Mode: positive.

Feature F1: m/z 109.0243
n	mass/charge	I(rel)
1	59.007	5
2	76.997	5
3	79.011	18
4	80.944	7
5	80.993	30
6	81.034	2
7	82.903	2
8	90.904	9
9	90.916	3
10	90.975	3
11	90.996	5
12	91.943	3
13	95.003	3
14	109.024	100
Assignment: Losses from the precursor: C2H4 to 80.993, CH4O to 76.997. Retention 17 s.

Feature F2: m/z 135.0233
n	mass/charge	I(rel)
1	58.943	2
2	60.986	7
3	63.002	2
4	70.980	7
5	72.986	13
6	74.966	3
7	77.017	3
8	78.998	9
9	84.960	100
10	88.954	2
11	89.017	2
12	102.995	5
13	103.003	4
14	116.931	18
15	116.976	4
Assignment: Reads as inorganic or metal-containing ion. Retention 18 s.

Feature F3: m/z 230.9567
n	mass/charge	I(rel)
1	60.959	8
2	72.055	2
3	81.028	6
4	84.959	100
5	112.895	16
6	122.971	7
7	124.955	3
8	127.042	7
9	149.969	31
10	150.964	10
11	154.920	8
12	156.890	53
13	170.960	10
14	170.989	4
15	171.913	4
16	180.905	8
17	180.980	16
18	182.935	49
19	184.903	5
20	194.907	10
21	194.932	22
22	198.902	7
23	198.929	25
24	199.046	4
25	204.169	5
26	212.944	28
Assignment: Reads as inorganic or metal-containing ion. A better scan would help confirm this. Retention 19 s.

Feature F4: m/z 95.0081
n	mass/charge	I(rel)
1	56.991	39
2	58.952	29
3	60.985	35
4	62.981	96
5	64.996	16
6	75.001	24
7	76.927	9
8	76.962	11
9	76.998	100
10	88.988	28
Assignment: Losses from the precursor: H2O to 76.998, HF to 75.001, CH4O to 62.981. Retention 46 s.

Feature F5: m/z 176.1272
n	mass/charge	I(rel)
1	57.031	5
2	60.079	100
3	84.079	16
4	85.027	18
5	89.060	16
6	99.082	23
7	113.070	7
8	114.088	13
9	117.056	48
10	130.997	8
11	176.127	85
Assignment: Ion formula C8H18NO3+; adduct and structure open. A better scan would help confirm this. Some main peaks are unassigned, so the spectrum may be mixed. Retention 90 s.

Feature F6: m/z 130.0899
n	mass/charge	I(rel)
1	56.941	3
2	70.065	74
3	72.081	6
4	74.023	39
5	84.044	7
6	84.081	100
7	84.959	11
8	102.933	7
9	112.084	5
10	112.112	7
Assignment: No confident match or formula. Retention 109 s.

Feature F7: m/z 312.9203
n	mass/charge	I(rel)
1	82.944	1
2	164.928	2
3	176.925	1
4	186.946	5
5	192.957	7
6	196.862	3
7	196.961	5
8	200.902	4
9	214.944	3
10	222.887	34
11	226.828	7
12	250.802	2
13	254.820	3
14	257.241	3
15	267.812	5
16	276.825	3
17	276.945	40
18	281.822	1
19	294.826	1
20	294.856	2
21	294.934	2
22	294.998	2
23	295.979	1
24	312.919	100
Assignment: Reads as inorganic or metal-containing ion. A better scan would help confirm this. Retention 122 s.

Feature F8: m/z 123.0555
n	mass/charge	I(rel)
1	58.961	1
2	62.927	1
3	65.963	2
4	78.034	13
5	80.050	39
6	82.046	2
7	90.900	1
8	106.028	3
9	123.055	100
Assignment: [M+H]+ of C6H6N2O, probably Nicotinamide, NC(=O)c1cccnc1. Retention 146 s.
Candidates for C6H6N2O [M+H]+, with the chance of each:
- 0.86 Nicotinamide, NC(=O)c1cccnc1
- 0.14 not listed
Fragment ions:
- 78.034 C5H4N+ (CH3NO lost)
- 80.050 C5H6N+ (HNCO lost)
- 106.028 C6H4NO+ (NH3 lost)
- 123.055 C6H7N2O+ (precursor)

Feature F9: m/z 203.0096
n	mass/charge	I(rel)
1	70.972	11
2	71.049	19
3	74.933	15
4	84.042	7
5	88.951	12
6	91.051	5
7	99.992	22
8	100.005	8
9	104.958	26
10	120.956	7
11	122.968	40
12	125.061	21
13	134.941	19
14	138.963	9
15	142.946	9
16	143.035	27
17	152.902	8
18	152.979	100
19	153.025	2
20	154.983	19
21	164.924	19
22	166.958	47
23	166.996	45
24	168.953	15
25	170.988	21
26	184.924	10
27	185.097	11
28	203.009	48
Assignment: Tentative composition C5H9NaO5P+. This ion alone may not settle the call. Retention 160 s.

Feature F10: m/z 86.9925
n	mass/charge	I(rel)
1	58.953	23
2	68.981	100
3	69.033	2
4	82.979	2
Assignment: Reads as inorganic or metal-containing ion. Retention 162 s.

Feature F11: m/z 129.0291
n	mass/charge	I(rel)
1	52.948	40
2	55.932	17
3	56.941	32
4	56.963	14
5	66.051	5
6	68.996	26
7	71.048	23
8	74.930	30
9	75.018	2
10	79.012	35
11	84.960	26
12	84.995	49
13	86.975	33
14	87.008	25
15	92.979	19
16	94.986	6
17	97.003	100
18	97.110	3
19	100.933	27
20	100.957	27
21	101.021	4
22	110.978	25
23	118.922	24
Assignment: C4H5N2O3+; most likely C4H4N2O3 as [M+H]+. No structure assigned. Some main peaks are unassigned, so the spectrum may be mixed. Retention 164 s.

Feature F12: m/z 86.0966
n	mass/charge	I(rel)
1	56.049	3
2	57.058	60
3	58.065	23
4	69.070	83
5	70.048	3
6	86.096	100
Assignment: C5H12N+; most likely C5H11N as [M+H]+. No structure assigned. Retention 165 s.
Fragment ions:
- 58.065 C3H8N+ (C2H4 lost)
- 69.070 C5H9+ (NH3 lost)
- 86.096 C5H12N+ (precursor)

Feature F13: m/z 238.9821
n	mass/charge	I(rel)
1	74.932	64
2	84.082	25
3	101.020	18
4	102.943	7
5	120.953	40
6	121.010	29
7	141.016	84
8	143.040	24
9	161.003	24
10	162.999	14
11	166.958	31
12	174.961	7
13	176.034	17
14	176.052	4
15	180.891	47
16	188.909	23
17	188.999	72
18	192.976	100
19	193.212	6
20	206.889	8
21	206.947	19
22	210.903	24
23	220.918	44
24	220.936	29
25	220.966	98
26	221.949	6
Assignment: Losses from the precursor: CH2O2 to 192.976. Retention 169 s.

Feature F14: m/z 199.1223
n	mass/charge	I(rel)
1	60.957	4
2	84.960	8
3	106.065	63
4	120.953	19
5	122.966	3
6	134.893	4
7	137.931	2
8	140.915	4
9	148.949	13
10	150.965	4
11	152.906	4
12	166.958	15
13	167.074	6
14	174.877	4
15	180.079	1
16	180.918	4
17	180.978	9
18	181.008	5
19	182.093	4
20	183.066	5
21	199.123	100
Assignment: C13H15N2+; most likely C13H14N2 as [M+H]+. No structure assigned. Retention 215 s.

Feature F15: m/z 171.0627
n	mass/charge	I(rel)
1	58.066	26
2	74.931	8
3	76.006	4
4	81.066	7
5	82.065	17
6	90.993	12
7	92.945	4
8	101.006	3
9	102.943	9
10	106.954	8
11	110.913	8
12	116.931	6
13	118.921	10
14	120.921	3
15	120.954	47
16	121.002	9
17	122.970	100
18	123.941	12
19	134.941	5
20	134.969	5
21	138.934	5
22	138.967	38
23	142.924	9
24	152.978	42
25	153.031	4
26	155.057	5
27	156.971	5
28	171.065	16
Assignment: Reads as inorganic or metal-containing ion. Retention 223 s.

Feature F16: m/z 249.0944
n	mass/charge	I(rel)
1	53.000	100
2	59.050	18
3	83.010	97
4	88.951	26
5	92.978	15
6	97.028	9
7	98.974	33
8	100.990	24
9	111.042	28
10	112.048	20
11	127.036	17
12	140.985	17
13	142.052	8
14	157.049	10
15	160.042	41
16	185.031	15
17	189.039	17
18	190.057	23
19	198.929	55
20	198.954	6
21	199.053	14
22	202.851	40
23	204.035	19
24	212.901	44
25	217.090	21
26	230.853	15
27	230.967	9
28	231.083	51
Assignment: Losses from the precursor: H2O to 231.083, C2H7N to 204.035. Retention 253 s.

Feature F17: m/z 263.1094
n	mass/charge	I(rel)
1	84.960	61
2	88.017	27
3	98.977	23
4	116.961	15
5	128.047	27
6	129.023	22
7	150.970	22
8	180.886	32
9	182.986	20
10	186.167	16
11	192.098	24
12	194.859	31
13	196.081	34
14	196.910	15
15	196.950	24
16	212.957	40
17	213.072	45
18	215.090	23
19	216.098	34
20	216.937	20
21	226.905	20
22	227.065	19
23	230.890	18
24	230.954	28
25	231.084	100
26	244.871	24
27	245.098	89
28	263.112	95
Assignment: Losses from the precursor: H2O to 245.098, CH4O to 231.084. Retention 304 s.

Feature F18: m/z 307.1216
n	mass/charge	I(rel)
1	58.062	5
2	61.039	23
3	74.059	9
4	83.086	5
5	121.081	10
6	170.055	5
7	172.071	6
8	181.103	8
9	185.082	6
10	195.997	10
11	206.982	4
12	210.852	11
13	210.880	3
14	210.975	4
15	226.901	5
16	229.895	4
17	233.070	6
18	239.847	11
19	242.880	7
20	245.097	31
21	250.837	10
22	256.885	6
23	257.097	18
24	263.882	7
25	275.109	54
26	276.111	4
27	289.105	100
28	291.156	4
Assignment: Not annotated. Retention 329 s.

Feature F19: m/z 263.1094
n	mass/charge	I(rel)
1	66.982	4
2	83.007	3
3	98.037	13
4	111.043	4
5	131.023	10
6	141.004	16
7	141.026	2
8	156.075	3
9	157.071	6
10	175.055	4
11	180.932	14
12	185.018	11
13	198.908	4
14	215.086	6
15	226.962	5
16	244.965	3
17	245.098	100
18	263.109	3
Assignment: Losses from the precursor: H2O to 245.098. Retention 335 s.

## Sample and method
Species: Mus musculus
MS platform: 6545 Q-TOF LC/MS
Sample: health: ARDS model; treatment: LPS ARDS plus IL10 engineered EVs; extract: chloroform-methanol-water (1:3:1); material: bronchoalveolar lavage fluid; latitude and longitude as deposited: 40.00 N, 83.02 W
Title: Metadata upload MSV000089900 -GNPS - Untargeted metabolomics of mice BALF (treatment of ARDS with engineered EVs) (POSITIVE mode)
